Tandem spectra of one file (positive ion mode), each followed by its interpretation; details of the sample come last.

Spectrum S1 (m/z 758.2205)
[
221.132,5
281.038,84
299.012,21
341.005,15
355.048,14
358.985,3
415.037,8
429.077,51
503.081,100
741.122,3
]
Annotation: Likely siloxane background ion. This scan alone may not settle the call. (p = 0.93). RT = 22.9 min

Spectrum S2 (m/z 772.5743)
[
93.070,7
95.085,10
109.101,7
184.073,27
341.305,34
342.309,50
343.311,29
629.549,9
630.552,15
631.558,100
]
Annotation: Tentative composition C43H81NO8P+. Likely class: Glycerophospholipids. The selected precursor is its M+2 isotope peak. (p = 0.89). RT = 22.3 min

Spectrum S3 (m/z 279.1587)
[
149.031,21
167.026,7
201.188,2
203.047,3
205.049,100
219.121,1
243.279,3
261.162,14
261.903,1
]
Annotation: Composition C16H23O4+; not identified further. This scan alone may not settle the call. Some main peaks are unassigned, so the spectrum may be mixed. RT = 22.8 min

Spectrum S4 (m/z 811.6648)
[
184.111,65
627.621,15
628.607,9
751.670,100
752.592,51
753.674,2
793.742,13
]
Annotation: Tentative composition C45H93N2NaO6P+. RT = 22.3 min

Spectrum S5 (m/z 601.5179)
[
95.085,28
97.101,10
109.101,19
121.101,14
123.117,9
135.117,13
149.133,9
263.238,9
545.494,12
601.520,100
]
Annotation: Tentative composition C39H69O4+. (p = 0.85). RT = 22.7 min.
Annotated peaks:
601.520 = precursor
545.494 = C36H65O3+
263.238 = C18H31O+
149.133 = C11H17+
135.117 = C10H15+
123.117 = C9H15+
121.101 = C9H13+
109.101 = C8H13+
97.101 = C7H13+
95.085 = C7H11+

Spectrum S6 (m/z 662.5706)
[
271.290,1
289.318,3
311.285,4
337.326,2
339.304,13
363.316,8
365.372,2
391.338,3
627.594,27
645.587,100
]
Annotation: Tentative composition C41H76NO5+. This scan alone may not settle the call. Some main peaks are unassigned, so the spectrum may be mixed. RT = 23.0 min

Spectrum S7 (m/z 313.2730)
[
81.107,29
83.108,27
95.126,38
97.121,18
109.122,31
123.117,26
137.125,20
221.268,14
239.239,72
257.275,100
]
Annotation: Tentative composition C19H37O3+. This scan alone may not settle the call. Some main peaks are unassigned, so the spectrum may be mixed. RT = 22.5 min

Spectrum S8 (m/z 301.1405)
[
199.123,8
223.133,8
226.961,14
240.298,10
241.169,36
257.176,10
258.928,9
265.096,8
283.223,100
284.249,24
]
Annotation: Composition C16H22NaO4+; not identified further. Another ion of the same compound would help confirm this. RT = 23.1 min

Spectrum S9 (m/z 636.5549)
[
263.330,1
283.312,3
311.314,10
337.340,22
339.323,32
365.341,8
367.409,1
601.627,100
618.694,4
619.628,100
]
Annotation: Composition C39H74NO5+; not identified further. This scan alone may not settle the call. Some main peaks are unassigned, so the spectrum may be mixed. RT = 22.6 min

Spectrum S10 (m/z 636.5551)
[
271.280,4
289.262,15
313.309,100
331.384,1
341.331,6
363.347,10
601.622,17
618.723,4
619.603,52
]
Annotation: Composition C39H74NO5+; not identified further. This scan alone may not settle the call. RT = 23.2 min

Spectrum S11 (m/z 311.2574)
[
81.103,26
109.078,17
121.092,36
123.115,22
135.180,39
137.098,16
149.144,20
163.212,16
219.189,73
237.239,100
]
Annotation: Composition C19H35O3+; not identified further. This scan alone may not settle the call. Some main peaks are unassigned, so the spectrum may be mixed. RT = 22.4 min

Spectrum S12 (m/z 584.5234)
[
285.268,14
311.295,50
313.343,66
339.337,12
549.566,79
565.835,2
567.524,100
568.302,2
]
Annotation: Tentative composition C35H70NO5+. RT = 22.3 min

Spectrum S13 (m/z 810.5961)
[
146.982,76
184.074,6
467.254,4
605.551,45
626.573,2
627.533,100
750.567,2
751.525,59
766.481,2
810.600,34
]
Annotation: Tentative composition C44H86NNaO8P+. This scan alone may not settle the call. (p = 0.76). RT = 22.3 min.
Annotated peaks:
810.600 = precursor
751.525 = C41H77NaO8P+
605.551 = C39H73O4+
467.254 = C23H41NaO6P+
146.982 = C2H5NaO4P+

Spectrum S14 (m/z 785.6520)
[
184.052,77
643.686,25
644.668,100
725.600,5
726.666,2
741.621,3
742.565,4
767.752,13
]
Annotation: Tentatively the lipid SM 40:2;O2 (C45H89N2O6P, [M+H]+). (p = 0.66). RT = 22.6 min.
Annotated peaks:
644.668 = C44H86NO+
643.686 = C44H87N2+

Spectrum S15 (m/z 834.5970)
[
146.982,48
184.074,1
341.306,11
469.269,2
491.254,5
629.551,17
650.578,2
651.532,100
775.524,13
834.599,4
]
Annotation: Tentative composition C46H86NNaO8P+. Likely class: Glycerophospholipids. (p = 0.59). RT = 22.2 min.
Annotated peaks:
834.599 = precursor
775.524 = C43H77NaO8P+
629.551 = C41H73O4+
491.254 = C25H41NaO6P+
341.306 = C21H41O3+
146.982 = C2H5NaO4P+

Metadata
Sample origin: Homo sapiens
MS platform: LTQ Orbitrap Velos
Run details: treatment: mock infection (no virus); material: hepatocarcinoma cell line cells; extract: chloroform/methanol lipid phase (MPLEx); method: lipidomics LC-MS/MS positive mode, LTQ Orbitrap Velos; time: 72 h
Study: Hepatocarcinoma cell line Lipidome response to Ebola (GNPS)
Accession: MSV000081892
